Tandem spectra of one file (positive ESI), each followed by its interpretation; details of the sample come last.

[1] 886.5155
67.055(585) [C5H7+] 69.071(238) [C5H9+] 79.055(235) [C6H7+] 81.071(297) [C6H9+] 91.055(189) [C7H7+] 109.102(376) [C8H13+] 229.143(307) [C12H21O4+] 291.195(1000) [C18H27O3+] 365.232(421) [C21H33O5+] 519.332(319) [C30H47O7+]
Assignment: Ion C45H76NO16+, likely [M+NH4]+ of C45H72O16; structure open. Collision energy 27.5.

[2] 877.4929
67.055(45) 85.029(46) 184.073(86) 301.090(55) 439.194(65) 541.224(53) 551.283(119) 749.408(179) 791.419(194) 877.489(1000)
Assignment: Low-mass fragments fit 85.029 C4H5O2+. Collision energy 27.5.

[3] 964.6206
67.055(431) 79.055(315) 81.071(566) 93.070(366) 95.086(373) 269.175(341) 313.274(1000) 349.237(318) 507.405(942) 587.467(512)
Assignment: Low-mass fragments fit 95.086 C7H11+, 93.070 C7H9+. Collision energy 27.5.

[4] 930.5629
67.055(487) [C5H7+] 71.086(178) [C5H11+] 81.071(178) [C6H9+] 87.045(369) [C4H7O2+] 95.086(169) [C7H11+] 109.102(481) [C8H13+] 173.117(135) [C9H17O3+] 229.144(571) [C12H21O4+] 313.274(637) [C19H37O3+] 467.373(1000) [C28H51O5+]
Assignment: Ion C44H84NO19+, likely [M+NH4]+ of C44H80O19; structure open. Collision energy 27.5.

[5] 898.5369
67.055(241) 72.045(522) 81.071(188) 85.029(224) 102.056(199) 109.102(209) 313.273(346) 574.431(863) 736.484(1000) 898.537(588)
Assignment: Losses from the precursor: C6H10O5 to 736.484, C12H20O10 to 574.431. Low-mass fragments fit 109.102 C8H13+, 102.056 C4H8NO2+, 85.029 C4H5O2+, 81.071 C6H9+. Collision energy 27.5.

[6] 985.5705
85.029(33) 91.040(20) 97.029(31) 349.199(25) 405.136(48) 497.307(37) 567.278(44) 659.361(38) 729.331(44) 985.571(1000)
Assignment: Low-mass fragments fit 97.029 C5H5O2+, 85.029 C4H5O2+. Collision energy 27.5.

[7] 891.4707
67.055(109) [C5H7+] 69.071(37) 81.071(55) [C6H9+] 109.102(77) [C8H13+] 413.178(115) [C18H30NaO9+] 539.209(40) [C24H36NaO12+] 549.267(85) [C27H42NaO10+] 623.303(43) [C30H48NaO12+] 721.377(1000) [C36H58NaO13+] 891.472(188) [C45H72NaO16+ (precursor)]
Assignment: Ion C45H72NaO16+, likely [M+Na]+ of C45H72O16; structure open. Collision energy 27.5.

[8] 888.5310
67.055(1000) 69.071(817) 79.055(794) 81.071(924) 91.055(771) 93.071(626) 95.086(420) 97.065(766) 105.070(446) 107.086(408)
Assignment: Low-mass fragments fit 107.086 C8H11+, 105.070 C8H9+, 97.065 C6H9O+, 95.086 C7H11+, 93.071 C7H9+, 91.055 C7H7+. Collision energy 27.5.

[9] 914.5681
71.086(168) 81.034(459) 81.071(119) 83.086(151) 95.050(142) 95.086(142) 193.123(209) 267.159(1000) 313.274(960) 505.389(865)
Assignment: Low-mass fragments fit 95.086 C7H11+, 95.050 C6H7O+, 81.071 C6H9+. Collision energy 27.5.

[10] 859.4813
61.029(32) [C2H5O2+] 67.055(42) [C5H7+] 79.055(37) [C6H7+] 81.071(50) [C6H9+] 91.055(37) [C7H7+] 93.070(31) [C7H9+] 243.084(36) [C9H16NaO6+] 549.267(63) [C27H42NaO10+] 551.283(50) [C27H44NaO10+] 859.481(1000) [C45H72NaO14+ (precursor)]
Assignment: Best ion formula, uncertain: C45H72NaO14+. Collision energy 27.5.

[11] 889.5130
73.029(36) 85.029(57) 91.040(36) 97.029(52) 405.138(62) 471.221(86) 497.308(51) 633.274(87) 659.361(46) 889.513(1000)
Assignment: Low-mass fragments fit 97.029 C5H5O2+, 91.040 C3H7O3+, 85.029 C4H5O2+. Collision energy 27.5.

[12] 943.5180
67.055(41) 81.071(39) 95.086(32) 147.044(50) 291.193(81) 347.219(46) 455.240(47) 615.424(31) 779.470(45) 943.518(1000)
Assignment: Low-mass fragments fit 95.086 C7H11+. Collision energy 27.5.

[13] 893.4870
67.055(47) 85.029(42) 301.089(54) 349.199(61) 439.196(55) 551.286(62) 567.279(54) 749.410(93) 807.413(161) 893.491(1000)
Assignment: Unassigned. Collision energy 27.5.

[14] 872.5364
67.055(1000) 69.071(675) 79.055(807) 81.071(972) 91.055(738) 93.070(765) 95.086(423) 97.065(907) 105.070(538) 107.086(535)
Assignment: Low-mass fragments fit 107.086 C8H11+, 105.070 C8H9+, 97.065 C6H9O+, 95.086 C7H11+, 93.070 C7H9+, 91.055 C7H7+. Collision energy 27.5.

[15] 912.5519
81.034(191) [C5H5O+] 81.071(202) [C6H9+] 95.086(204) [C7H11+] 163.112(220) [C11H15O+] 241.143(225) [C13H21O4+] 283.154(277) [C15H23O5+] 313.274(715) [C19H37O3+] 315.180(431) [C16H27O6+] 521.384(1000) [C31H53O6+] 553.410(698) [C32H57O7+]
Assignment: Ion C44H82NO18+, likely [M+NH4]+ of C44H78O18; structure open. Collision energy 27.5.

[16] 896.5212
67.055(89) [C5H7+] 71.086(109) [C5H11+] 81.071(112) [C6H9+] 83.086(80) [C6H11+] 95.086(91) [C7H11+] 133.101(178) [C10H13+] 161.096(103) [C11H13O+] 299.149(1000) [C15H23O6+] 313.274(771) [C19H37O3+] 537.379(547) [C31H53O7+]
Assignment: Ion C43H78NO18+, likely [M+NH4]+ of C43H74O18; structure open. Collision energy 27.5.

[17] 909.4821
67.055(84) [C5H7+] 79.055(44) [C6H7+] 97.029(59) [C5H5O2+] 109.102(63) [C8H13+] 349.198(106) [C18H30NaO5+] 413.179(138) [C18H30NaO9+] 567.279(115) 739.387(1000) [C36H60NaO14+] 767.418(55) [C38H64NaO14+] 909.479(394) [C45H74NaO17+ (precursor)]
Assignment: Best ion formula, uncertain: C45H74NaO17+. Collision energy 27.5.

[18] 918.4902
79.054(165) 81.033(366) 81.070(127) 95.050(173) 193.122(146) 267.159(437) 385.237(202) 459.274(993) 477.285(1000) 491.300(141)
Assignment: Low-mass fragments fit 95.050 C6H7O+, 81.070 C6H9+, 81.033 C5H5O+, 79.054 C6H7+. Collision energy 27.5.

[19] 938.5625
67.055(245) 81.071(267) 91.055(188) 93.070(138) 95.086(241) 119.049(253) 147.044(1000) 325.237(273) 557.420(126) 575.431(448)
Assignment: Low-mass fragments fit 95.086 C7H11+, 93.070 C7H9+, 91.055 C7H7+, 81.071 C6H9+. Collision energy 27.5.

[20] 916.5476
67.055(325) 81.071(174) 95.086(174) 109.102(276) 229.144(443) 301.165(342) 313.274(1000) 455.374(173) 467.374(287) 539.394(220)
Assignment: Low-mass fragments fit 109.102 C8H13+, 95.086 C7H11+. Collision energy 27.5.

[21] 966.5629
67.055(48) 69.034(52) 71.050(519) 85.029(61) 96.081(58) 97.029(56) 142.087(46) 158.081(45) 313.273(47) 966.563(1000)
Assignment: Low-mass fragments fit 158.081 C7H12NO3+, 142.087 C7H12NO2+, 97.029 C5H5O2+, 96.081 C6H10N+, 85.029 C4H5O2+. Collision energy 27.5.

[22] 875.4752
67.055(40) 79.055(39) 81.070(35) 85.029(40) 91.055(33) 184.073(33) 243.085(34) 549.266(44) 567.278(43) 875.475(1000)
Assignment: Low-mass fragments fit 91.055 C7H7+, 85.029 C4H5O2+, 81.070 C6H9+. Collision energy 27.5.

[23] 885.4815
85.029(42) [C4H5O2+] 97.029(43) [C5H5O2+] 249.110(74) [C12H18NaO4+] 405.137(55) [C15H26NaO11+] 467.189(126) [C21H32NaO10+] 497.309(59) [C25H46NaO8+] 629.241(85) [C27H42NaO15+] 659.361(61) [C31H56NaO13+] 723.429(41) [C37H64NaO12+] 885.481(1000) [C43H74NaO17+ (precursor)]
Assignment: Ion C43H74NaO17+, likely [M+Na]+ of C43H74O17; structure open. Collision energy 27.5.

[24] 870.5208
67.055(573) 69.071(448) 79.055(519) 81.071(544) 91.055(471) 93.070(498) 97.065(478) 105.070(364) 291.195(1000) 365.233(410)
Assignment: Low-mass fragments fit 105.070 C8H9+, 97.065 C6H9O+, 93.070 C7H9+, 91.055 C7H7+. Collision energy 27.5.

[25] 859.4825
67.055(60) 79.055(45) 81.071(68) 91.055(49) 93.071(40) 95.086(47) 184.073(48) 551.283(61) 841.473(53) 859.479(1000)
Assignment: Losses from the precursor: H2O to 841.473. Low-mass fragments fit 95.086 C7H11+, 93.071 C7H9+, 91.055 C7H7+. Collision energy 27.5.

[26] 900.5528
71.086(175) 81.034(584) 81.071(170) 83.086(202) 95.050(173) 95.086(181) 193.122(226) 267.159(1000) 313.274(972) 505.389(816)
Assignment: Low-mass fragments fit 95.086 C7H11+, 95.050 C6H7O+, 83.086 C6H11+, 81.071 C6H9+, 81.034 C5H5O+. Collision energy 27.5.

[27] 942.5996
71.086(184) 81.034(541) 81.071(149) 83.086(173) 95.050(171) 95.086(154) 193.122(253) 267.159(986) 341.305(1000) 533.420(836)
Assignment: Low-mass fragments fit 95.086 C7H11+, 95.050 C6H7O+, 83.086 C6H11+, 81.071 C6H9+, 81.034 C5H5O+. Collision energy 27.5.

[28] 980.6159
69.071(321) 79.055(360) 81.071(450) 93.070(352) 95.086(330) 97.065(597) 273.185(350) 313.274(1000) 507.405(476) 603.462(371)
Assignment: Low-mass fragments fit 97.065 C6H9O+, 95.086 C7H11+, 93.070 C7H9+, 81.071 C6H9+. Collision energy 27.5.

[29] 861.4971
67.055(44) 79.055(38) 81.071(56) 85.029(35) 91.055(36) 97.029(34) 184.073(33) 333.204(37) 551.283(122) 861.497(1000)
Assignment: Low-mass fragments fit 97.029 C5H5O2+, 91.055 C7H7+. Collision energy 27.5.

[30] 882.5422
81.034(334) [C5H5O+] 81.071(206) [C6H9+] 83.086(175) [C6H11+] 85.029(217) [C4H5O2+] 193.122(265) [C12H17O2+] 211.133(402) [C12H19O3+] 267.159(199) [C15H23O4+] 285.170(593) [C15H25O5+] 313.274(651) [C19H37O3+] 523.400(1000) [C31H55O6+]
Assignment: Ion C43H80NO17+, likely [M+NH4]+ of C43H76O17; structure open. Collision energy 27.5.

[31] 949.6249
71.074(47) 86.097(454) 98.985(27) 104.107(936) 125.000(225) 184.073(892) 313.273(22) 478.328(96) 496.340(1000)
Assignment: Low-mass fragments fit 104.107 C5H14NO+, 86.097 C5H12N+. Collision energy 27.5.

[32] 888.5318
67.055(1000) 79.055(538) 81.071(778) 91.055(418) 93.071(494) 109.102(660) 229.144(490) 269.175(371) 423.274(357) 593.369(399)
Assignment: Low-mass fragments fit 109.102 C8H13+, 93.071 C7H9+, 91.055 C7H7+. Collision energy 27.5.

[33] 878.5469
67.055(153) [C5H7+] 79.055(220) [C6H7+] 81.071(192) [C6H9+] 91.055(181) [C7H7+] 93.070(244) [C7H9+] 95.086(148) [C7H11+] 147.117(140) [C11H15+] 281.175(483) [C16H25O4+] 313.274(379) [C19H37O3+] 519.405(1000) [C32H55O5+]
Assignment: Ion C44H80NO16+, likely [M+NH4]+ of C44H76O16; structure open. Collision energy 27.5.

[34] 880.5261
81.071(183) [C6H9+] 93.070(218) [C7H9+] 95.086(356) [C7H11+] 135.117(389) [C10H15+] 145.101(206) [C11H13+] 163.112(523) [C11H15O+] 227.128(572) [C12H19O4+] 283.154(872) [C15H23O5+] 313.274(827) [C19H37O3+] 521.384(1000) [C31H53O6+]
Assignment: Ion C43H78NO17+, likely [M+NH4]+ of C43H74O17; structure open. Collision energy 27.5.

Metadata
Source given for the study: Coffea arabica
Mass spectrometer: Q Exactive
Dataset: Reference metabolome of Coffea arabica, several tissues, redundant spectra removed
